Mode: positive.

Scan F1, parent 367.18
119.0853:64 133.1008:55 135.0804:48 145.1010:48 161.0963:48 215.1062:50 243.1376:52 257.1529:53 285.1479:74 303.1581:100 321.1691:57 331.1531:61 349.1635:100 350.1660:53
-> Probably not a sample metabolite as such: calcium adduct ion, CaC18H31O5+. (p = 0.52). RT 6.4 min.

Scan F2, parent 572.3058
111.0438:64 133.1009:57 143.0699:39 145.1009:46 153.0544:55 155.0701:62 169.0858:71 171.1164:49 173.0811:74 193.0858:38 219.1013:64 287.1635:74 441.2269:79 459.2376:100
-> Fragments with one fitting formula: 171.1164 C13H15+, 155.0701 C8H11O3+, 153.0544 C8H9O3+, 111.0438 C6H7O2+. RT 6.6 min.

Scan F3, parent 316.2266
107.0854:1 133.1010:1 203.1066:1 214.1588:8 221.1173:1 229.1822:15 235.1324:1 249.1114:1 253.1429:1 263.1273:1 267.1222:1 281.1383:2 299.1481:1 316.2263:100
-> Unassigned. RT 6.3 min.

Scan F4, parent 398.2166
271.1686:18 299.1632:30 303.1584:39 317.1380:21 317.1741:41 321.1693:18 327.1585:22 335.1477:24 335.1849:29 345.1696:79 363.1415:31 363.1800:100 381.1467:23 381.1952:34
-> Unassigned. RT 6.7 min.

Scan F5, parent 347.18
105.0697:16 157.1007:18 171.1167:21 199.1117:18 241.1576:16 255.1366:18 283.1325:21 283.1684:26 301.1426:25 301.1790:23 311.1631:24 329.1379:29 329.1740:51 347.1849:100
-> Probably not a sample metabolite as such: calcium adduct ion, CaC15H33NO3S+. (p = 0.51). RT 6.5 min.

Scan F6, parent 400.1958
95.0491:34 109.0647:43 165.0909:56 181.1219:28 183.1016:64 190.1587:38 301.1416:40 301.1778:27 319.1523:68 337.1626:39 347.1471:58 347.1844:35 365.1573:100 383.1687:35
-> Fragments with one fitting formula: 109.0647 C7H9O+, 95.0491 C6H7O+. RT 6.2 min.

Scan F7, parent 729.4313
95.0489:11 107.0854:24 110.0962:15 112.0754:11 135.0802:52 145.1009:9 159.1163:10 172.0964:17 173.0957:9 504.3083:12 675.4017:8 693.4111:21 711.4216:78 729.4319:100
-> Fragments with one fitting formula: 159.1163 C12H15+, 135.0802 C9H11O+, 112.0754 C6H10NO+, 110.0962 C7H12N+, 107.0854 C8H11+, 95.0489 C6H7O+. RT 6.5 min.

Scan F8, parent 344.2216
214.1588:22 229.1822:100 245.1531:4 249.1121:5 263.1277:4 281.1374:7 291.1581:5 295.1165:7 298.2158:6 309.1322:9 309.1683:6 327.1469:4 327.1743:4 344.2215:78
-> Unassigned. RT 6.2 min.

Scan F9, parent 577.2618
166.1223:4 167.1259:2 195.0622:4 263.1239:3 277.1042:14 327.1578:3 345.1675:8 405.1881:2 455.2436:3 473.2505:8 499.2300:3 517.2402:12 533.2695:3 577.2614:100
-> Fragments with one fitting formula: 166.1223 C10H16NO+. RT 6.6 min.

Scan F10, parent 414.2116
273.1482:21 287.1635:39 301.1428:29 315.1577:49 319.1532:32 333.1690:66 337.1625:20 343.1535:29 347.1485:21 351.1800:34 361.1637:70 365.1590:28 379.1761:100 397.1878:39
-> No confident match or formula. RT 6.3 min.

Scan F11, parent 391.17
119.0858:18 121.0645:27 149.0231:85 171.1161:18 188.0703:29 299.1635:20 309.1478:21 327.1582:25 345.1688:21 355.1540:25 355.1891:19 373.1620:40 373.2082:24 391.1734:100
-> Fragments with one fitting formula: 171.1161 C13H15+, 121.0645 C8H9O+, 119.0858 C9H11+. RT 6.4 min.

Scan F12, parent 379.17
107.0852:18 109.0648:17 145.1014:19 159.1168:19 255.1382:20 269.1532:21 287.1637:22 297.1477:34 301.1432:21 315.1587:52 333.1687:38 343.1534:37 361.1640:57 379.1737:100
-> Probably not a sample metabolite as such: calcium adduct ion, CaC15H33NO5S+. (p = 0.60). RT 6.2 min.

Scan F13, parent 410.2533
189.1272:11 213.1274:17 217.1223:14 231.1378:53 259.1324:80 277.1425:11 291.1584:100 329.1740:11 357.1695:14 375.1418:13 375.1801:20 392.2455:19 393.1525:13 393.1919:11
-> No annotation. RT 6.4 min.

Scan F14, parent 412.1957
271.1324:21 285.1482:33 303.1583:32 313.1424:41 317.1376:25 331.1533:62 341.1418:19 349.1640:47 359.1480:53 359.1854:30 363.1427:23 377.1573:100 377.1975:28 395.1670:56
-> Not annotated. RT 6.2 min.

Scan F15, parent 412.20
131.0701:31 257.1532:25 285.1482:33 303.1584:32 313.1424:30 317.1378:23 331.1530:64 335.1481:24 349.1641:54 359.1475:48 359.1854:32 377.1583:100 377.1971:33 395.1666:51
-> Fragments with one fitting formula: 131.0701 C6H11O3+. RT 6.3 min.

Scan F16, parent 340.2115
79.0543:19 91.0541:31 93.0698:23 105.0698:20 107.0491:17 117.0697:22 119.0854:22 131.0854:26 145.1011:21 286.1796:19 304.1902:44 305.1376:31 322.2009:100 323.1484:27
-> Fragments with one fitting formula: 131.0854 C10H11+, 119.0854 C9H11+, 117.0697 C9H9+, 107.0491 C7H7O+, 105.0698 C8H9+, 93.0698 C7H9+, 91.0541 C7H7+, 79.0543 C6H7+. Commonly read as 91.0541 (benzyl or tropylium), though other structures fit. RT 6.2 min.

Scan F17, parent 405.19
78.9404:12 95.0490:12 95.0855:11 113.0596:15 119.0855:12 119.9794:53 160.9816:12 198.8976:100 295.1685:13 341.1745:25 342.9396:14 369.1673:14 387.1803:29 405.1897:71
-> Fragments with one fitting formula: 119.0855 C9H11+, 113.0596 C6H9O2+, 95.0855 C7H11+, 95.0490 C6H7O+. RT 6.4 min.

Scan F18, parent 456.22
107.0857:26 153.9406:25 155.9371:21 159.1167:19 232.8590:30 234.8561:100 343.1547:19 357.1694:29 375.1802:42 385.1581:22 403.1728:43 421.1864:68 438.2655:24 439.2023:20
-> Fragments with one fitting formula: 159.1167 C12H15+, 107.0857 C8H11+. RT 6.4 min.

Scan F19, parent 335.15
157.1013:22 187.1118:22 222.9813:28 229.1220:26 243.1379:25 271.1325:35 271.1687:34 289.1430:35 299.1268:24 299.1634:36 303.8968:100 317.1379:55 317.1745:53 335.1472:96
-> Fragments with one fitting formula: 157.1013 C12H13+. RT 6.2 min.

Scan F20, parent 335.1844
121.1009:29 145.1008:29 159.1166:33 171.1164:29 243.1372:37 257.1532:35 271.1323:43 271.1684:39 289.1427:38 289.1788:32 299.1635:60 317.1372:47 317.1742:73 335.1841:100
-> Fragments with one fitting formula: 171.1164 C13H15+, 159.1166 C12H15+, 121.1009 C9H13+. RT 6.6 min.

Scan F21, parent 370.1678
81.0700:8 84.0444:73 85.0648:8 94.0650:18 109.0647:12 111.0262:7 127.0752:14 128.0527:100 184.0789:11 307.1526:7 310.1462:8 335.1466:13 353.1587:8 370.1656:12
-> Fragments with one fitting formula: 127.0752 C7H11O2+, 109.0647 C7H9O+, 94.0650 C6H8N+, 85.0648 C5H9O+, 84.0444 C4H6NO+, 81.0700 C6H9+. Commonly read as 84.0444 (glutamate or glutamine fragment), though other structures fit. RT 6.2 min.

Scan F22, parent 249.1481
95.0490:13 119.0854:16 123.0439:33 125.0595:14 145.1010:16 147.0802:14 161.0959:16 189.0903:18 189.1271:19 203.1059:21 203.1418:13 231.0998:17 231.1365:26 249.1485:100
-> Fragments with one fitting formula: 125.0595 C7H9O2+, 123.0439 C7H7O2+, 119.0854 C9H11+, 95.0490 C6H7O+. RT 6.4 min.

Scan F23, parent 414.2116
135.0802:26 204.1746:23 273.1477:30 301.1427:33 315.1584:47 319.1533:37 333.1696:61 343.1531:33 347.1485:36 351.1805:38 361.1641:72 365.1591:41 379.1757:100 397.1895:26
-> Fragments with one fitting formula: 135.0802 C9H11O+. RT 6.7 min.

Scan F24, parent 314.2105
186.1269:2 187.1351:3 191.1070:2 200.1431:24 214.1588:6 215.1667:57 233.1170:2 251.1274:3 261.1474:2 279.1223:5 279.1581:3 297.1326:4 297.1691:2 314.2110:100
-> Unknown. RT 6.2 min.

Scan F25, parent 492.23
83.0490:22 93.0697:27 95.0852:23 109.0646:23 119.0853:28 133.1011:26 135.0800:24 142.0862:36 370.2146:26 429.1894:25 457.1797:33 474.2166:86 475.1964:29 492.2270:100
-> Fragments with one fitting formula: 142.0862 C7H12NO2+, 119.0853 C9H11+, 109.0646 C7H9O+, 95.0852 C7H11+, 93.0697 C7H9+, 83.0490 C5H7O+. RT 6.5 min.

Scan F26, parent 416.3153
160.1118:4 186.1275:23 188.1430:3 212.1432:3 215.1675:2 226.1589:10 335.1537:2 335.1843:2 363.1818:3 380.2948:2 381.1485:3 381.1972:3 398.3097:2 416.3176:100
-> Fragments with one fitting formula: 160.1118 C11H14N+. RT 6.2 min.

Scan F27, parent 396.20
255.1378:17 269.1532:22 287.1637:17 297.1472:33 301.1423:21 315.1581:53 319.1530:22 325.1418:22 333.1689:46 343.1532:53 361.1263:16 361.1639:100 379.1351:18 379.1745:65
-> Unknown. RT 6.5 min.

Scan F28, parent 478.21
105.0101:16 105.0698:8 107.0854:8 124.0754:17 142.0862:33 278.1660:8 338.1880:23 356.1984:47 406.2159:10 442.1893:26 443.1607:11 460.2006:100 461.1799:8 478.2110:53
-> Fragments with one fitting formula: 142.0862 C7H12NO2+, 124.0754 C7H10NO+, 107.0854 C8H11+, 105.0698 C8H9+. RT 6.2 min.

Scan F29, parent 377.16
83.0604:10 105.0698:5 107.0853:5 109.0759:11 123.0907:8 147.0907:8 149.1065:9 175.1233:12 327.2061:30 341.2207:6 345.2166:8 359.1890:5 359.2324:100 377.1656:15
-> Fragments with one fitting formula: 149.1065 C9H13N2+, 147.0907 C9H11N2+, 109.0759 C6H9N2+, 105.0698 C8H9+, 83.0604 C4H7N2+. RT 6.4 min.
